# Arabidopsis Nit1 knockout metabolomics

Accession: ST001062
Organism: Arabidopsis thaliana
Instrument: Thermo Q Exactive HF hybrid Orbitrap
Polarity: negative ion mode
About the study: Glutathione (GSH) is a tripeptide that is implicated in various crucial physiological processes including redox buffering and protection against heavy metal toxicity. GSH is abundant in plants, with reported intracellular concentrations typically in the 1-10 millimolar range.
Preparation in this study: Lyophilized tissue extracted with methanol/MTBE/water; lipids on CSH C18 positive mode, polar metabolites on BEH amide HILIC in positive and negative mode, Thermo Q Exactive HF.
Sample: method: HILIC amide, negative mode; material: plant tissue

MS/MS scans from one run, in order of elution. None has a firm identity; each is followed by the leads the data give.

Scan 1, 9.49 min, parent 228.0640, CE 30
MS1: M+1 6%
168.0424 100 C4H11NO4P- (piece *[N+](C)(C)CCOP(=O)([O-])O)
122.9842 4 C2H4O4P-
78.9578 65 O3P- metaphosphate
Likely Phosphocholine, C[N+](C)(C)CCOP(=O)([O-])O (C5H14NO4P, [M+HCOO]-). (p = 0.88).
Ranked candidates: Phosphocholine, C[N+](C)(C)CCOP(=O)([O-])O as [M+HCOO]-, p=0.88; Demanyl phosphate, CN(C)CCOP(=O)(O)O as [M+CH3COO]-, p=0.03; other, p=0.09

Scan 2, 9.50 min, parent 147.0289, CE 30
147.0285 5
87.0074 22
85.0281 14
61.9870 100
The ion is C5H7O5-. This scan alone may not settle the call. Some main peaks are unassigned, so the spectrum may be mixed. The spectrum may be mixed.

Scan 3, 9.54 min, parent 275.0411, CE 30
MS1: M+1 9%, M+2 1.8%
275.0409 31 precursor
239.0211 6
195.0297 9 C9H7O5-
178.9979 100
169.0140 7 C7H5O5-
153.0182 6 C7H5O4-
151.0029 17
127.0025 8 C5H3O4-
125.0234 9 C6H5O3-
113.0235 6 C5H5O3-
85.0286 5 C4H5O2-
Tentative composition C10H11O9-. (p = 0.66)

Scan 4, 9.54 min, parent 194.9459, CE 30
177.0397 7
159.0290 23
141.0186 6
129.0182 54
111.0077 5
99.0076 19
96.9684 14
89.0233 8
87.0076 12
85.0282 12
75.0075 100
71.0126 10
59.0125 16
Reads as salt cluster ion (C2H5O6PK-). This scan alone may not settle the call. (p = 0.95) The spectrum may be mixed.

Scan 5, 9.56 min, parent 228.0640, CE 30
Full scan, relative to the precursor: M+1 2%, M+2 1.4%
168.0425 100 C4H11NO4P- (piece *[N+](C)(C)CCOP(=O)([O-])O)
122.9843 6 C2H4O4P-
99.9247 5
78.9578 78 O3P- metaphosphate
Likely Phosphocholine, C[N+](C)(C)CCOP(=O)([O-])O (C5H14NO4P, [M+HCOO]-). (p = 0.88).
Ranked candidates: Phosphocholine, C[N+](C)(C)CCOP(=O)([O-])O as [M+HCOO]-, p=0.88; Demanyl phosphate, CN(C)CCOP(=O)(O)O as [M+CH3COO]-, p=0.03; other, p=0.09

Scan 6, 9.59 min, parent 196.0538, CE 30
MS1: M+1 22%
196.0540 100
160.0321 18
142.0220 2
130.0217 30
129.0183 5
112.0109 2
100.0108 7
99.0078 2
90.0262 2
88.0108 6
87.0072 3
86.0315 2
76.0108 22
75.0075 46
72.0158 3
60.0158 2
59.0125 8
The ion is C6H11O7-. What was isolated is the M+1 isotope of that ion.

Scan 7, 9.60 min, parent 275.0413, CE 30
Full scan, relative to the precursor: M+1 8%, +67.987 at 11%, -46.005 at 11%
275.0408 32 precursor
239.0206 7
178.9979 100
151.0033 13
85.0285 4 C4H5O2-
Tentative composition C10H11O9-. (p = 0.66)

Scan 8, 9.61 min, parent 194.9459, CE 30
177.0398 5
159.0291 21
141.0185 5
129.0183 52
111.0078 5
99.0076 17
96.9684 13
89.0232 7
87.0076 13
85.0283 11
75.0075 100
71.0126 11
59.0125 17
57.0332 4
Not annotated. The spectrum may be mixed.

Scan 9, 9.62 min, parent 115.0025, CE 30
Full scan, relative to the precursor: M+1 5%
115.0030 7 precursor
112.9867 6
100.9012 5
71.0126 100 C3H3O2-
64.0527 5
62.9303 5
54.9675 5
Tentative composition C4H3O4-. May be an in-source fragment. (p = 0.82)

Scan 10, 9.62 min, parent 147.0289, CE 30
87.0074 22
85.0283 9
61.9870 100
The ion is C5H7O5-. May be an in-source fragment. Some main peaks are unassigned, so the spectrum may be mixed. The spectrum may be mixed.

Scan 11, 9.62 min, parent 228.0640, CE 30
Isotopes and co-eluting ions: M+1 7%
168.0425 96 C4H11NO4P- (piece *[N+](C)(C)CCOP(=O)([O-])O)
99.9248 12
96.9684 11 H2O4P- dihydrogen phosphate
78.9577 100 O3P- metaphosphate
Likely Phosphocholine, C[N+](C)(C)CCOP(=O)([O-])O (C5H14NO4P, [M+HCOO]-). (p = 0.88).
Ranked candidates: Phosphocholine, C[N+](C)(C)CCOP(=O)([O-])O as [M+HCOO]-, p=0.88; Demanyl phosphate, CN(C)CCOP(=O)(O)O as [M+CH3COO]-, p=0.03; other, p=0.09

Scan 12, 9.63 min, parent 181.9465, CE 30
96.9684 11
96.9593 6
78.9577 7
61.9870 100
Likely inorganic or metal-containing ion. (p = 0.80)

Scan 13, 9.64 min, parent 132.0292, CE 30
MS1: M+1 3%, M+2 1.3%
132.0291 36 precursor
115.0024 26 C4H3O4-
114.0188 4 C4H4NO3-
88.0391 100 C3H6NO2-
71.0127 14 C3H3O2-
[M-H]- of C4H7NO4; best candidate, uncertain: Aspartic acid, NC(CC(=O)O)C(=O)O. Class: Carboxylic acids and derivatives. (p = 0.55).
Ranked candidates for C4H7NO4 [M-H]-: Aspartic acid, NC(CC(=O)O)C(=O)O, p=0.55; other, p=0.45

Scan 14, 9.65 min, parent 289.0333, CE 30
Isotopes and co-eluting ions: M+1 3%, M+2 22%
289.0327 14 precursor
213.7754 11
199.0007 16 C4H8O7P-
96.9684 100 H2O4P-
78.9578 17 O3P-
[M-H]- of C7H15O10P; best candidate, uncertain: Sedoheptulose 7-phosphate, O=C(CO)C(O)C(O)C(O)C(O)COP(=O)(O)O. Class: Organooxygen compounds. (p = 0.54).
Ranked candidates for C7H15O10P [M-H]-: Sedoheptulose 7-phosphate, O=C(CO)C(O)C(O)C(O)C(O)COP(=O)(O)O, p=0.54; O=P(O)(O)OCC1OC(O)(CO)C(O)C(O)C1O, p=0.05; other, p=0.41

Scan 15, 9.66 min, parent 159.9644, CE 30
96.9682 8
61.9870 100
Reads as salt cluster ion (H3NO7P-). (p = 0.97)
